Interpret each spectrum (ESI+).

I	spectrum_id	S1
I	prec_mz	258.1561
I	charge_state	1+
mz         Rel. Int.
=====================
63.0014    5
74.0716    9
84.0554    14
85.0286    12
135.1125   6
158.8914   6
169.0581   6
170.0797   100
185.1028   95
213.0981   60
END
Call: Fragments with one fitting formula: 135.1125 C5H15N2O2+, 84.0554 C3H6N3+, 74.0716 C2H8N3+. tR 6.0 min.

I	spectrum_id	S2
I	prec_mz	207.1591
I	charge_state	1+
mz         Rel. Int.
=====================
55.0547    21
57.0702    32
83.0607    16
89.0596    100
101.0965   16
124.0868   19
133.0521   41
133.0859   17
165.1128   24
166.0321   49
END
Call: Fragments with one fitting formula: 133.0859 C6H13O3+, 124.0868 C6H10N3+, 101.0965 C6H13O+, 89.0596 C4H9O2+, 83.0607 C4H7N2+, 57.0702 C4H9+. tR 6.5 min.

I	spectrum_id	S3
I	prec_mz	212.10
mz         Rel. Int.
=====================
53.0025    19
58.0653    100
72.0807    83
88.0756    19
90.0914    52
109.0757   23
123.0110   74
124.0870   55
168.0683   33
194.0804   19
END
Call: Fragments with one fitting formula: 90.0914 C4H12NO+, 88.0756 C4H10NO+, 72.0807 C4H10N+, 58.0653 C3H8N+. tR 6.2 min.

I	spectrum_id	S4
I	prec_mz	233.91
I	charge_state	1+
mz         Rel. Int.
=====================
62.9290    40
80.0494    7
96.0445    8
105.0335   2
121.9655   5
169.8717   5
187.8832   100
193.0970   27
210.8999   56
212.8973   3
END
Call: Likely inorganic or metal-containing ion. This scan alone may not settle the call. (p = 0.78). tR 6.6 min.

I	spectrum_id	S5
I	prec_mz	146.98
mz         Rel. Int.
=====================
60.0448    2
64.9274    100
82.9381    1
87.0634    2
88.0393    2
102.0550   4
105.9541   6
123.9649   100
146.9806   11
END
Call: Likely inorganic or metal-containing ion. (p = 0.80). tR 6.3 min.

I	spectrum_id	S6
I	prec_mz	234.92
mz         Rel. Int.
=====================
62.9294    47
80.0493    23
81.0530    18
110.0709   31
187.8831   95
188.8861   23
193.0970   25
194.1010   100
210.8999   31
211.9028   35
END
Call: Likely inorganic or metal-containing ion. This scan alone may not settle the call. (p = 0.78). tR 6.4 min.

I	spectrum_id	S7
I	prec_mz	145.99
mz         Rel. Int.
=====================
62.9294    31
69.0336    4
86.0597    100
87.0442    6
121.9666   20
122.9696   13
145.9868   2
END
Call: Likely inorganic or metal-containing ion. This scan alone may not settle the call. (p = 0.78). tR 6.6 min.

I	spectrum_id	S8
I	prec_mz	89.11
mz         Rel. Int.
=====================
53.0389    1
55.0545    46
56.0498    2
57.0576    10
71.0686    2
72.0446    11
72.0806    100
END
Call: No confident match or formula. tR 6.4 min.

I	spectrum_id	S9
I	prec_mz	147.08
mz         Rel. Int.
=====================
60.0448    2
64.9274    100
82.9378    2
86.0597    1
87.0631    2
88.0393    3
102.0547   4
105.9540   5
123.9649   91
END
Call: Likely inorganic or metal-containing ion. (p = 0.80). tR 6.3 min.

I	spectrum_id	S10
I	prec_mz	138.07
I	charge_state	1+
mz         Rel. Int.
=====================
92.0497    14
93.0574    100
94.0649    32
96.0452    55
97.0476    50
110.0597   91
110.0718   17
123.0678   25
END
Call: No confident match or formula. tR 6.3 min.

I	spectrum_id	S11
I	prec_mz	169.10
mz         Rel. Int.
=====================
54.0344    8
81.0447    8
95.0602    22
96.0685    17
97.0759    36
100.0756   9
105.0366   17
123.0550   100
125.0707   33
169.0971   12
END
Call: No annotation. tR 6.6 min.

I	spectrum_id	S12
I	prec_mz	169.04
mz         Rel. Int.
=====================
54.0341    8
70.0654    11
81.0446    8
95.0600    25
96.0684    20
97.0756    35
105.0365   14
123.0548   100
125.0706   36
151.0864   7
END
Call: Fragments with one fitting formula: 95.0600 C5H7N2+. tR 6.0 min.

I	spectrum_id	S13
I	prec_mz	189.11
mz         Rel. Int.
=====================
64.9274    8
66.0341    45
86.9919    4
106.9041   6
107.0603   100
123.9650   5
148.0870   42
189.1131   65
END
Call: Fragments with one fitting formula: 107.0603 C6H7N2+, 66.0341 C4H4N+. tR 6.6 min.

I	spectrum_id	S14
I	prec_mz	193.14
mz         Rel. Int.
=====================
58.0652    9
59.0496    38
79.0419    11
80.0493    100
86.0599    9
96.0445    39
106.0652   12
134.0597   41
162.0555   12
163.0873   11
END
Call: Unknown. tR 6.5 min.

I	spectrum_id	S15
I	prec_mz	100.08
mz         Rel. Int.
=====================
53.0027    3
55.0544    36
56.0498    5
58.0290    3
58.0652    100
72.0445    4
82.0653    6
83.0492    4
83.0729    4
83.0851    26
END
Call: No confident match or formula. tR 6.3 min.

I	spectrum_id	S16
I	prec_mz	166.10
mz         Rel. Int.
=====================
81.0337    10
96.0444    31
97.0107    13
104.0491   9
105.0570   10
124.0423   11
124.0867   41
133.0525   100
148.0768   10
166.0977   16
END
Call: No confident match or formula. tR 6.2 min.

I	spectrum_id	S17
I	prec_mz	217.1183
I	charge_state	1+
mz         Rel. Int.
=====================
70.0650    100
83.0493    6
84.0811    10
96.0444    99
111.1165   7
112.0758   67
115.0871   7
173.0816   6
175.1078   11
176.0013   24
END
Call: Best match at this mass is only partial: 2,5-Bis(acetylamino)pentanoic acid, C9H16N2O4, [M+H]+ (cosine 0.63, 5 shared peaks). Fragments with one fitting formula: 112.0758 C6H10NO+, 111.1165 C8H15+, 96.0444 C5H6NO+, 84.0811 C5H10N+, 83.0493 C5H7O+, 70.0650 C4H8N+. tR 6.1 min.

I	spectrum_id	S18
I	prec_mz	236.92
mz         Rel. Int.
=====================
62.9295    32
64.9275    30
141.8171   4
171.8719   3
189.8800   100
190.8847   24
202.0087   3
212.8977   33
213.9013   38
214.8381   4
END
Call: Likely inorganic or metal-containing ion. (p = 0.80). tR 6.5 min.

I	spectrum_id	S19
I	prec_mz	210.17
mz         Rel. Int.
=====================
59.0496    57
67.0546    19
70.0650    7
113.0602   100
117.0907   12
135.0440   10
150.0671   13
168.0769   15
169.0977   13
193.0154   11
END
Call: Unassigned. tR 6.4 min.

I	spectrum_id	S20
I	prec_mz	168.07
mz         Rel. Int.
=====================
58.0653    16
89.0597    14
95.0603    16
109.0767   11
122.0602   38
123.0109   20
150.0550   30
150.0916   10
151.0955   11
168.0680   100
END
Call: Fragments with one fitting formula: 95.0603 C5H7N2+, 89.0597 C4H9O2+, 58.0653 C3H8N+. tR 6.0 min.

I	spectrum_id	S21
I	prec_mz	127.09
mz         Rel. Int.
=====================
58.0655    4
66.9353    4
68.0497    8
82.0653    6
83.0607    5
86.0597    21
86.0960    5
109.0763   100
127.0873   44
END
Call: Not annotated. tR 6.4 min.

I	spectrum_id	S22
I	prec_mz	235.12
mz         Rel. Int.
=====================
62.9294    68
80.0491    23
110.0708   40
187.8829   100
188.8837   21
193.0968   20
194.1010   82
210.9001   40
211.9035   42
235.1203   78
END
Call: Fragments with one fitting formula: 110.0708 C5H8N3+, 80.0491 C5H6N+. tR 6.5 min.

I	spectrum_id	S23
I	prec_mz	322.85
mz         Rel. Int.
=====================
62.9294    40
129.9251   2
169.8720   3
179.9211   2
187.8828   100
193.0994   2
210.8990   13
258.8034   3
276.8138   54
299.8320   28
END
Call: Likely inorganic or metal-containing ion. (p = 0.80). tR 6.2 min.

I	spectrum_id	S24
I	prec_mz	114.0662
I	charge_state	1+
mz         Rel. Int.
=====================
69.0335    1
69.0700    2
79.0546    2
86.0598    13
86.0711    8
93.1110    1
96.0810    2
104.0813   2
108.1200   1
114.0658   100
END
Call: Fragments with one fitting formula: 86.0711 C3H8N3+, 86.0598 C4H8NO+, 69.0700 C5H9+, 69.0335 C4H5O+. tR 6.4 min.

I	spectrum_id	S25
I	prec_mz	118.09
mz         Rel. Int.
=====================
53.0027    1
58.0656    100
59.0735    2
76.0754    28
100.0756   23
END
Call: Not annotated. tR 6.2 min.

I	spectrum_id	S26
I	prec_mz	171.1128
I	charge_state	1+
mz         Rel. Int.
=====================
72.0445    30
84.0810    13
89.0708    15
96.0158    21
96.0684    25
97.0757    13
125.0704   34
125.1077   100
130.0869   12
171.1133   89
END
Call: Fragments with one fitting formula: 125.1077 C7H13N2+, 97.0757 C5H9N2+, 89.0708 C3H9N2O+, 84.0810 C5H10N+, 72.0445 C3H6NO+. tR 6.6 min.

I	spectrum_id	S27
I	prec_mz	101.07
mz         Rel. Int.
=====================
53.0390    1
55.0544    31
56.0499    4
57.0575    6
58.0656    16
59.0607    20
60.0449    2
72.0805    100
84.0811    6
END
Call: Fragments with one fitting formula: 59.0607 C2H7N2+, 58.0656 C3H8N+, 55.0544 C4H7+. tR 6.4 min.

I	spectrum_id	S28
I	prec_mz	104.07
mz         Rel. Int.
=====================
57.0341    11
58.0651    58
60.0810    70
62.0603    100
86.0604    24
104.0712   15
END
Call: Fragments with one fitting formula: 86.0604 C4H8NO+, 62.0603 C2H8NO+, 60.0810 C3H10N+, 58.0651 C3H8N+. tR 6.5 min.

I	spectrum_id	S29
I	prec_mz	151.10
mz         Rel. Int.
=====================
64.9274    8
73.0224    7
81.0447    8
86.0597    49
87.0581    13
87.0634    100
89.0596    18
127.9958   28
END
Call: Fragments with one fitting formula: 86.0597 C4H8NO+. tR 6.6 min.

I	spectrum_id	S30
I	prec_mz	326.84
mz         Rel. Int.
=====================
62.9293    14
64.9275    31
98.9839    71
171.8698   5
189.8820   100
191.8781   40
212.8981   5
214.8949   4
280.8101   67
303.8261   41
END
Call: Likely inorganic or metal-containing ion. (p = 0.80). tR 6.5 min.

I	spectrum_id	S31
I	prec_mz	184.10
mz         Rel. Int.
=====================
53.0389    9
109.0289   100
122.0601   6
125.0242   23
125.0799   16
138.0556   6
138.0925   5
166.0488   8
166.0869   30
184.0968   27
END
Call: Unknown. tR 6.3 min.

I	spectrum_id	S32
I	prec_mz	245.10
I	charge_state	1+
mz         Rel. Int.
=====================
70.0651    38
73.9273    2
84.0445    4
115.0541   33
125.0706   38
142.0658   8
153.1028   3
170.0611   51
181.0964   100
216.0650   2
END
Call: Fragments with one fitting formula: 125.0706 C6H9N2O+, 115.0541 C9H7+, 70.0651 C4H8N+. tR 6.4 min.

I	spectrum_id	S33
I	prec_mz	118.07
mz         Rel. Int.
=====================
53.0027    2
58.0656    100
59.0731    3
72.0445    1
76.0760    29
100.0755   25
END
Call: Fragments with one fitting formula: 58.0656 C3H8N+. tR 6.3 min.

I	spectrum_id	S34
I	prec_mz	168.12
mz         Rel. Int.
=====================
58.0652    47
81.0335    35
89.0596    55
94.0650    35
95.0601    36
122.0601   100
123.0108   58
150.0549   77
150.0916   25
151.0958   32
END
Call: No confident match or formula. tR 6.1 min.

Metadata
Species: Homo sapiens
Acquired on: Q Exactive
Method: pHILIC, Q Exactive, positive mode MS/MS
Extract: chloroform/methanol/water (1:3:1)
Material: urine
Smoking: Smoker
Clinical group: resistant hypertension patients
Title: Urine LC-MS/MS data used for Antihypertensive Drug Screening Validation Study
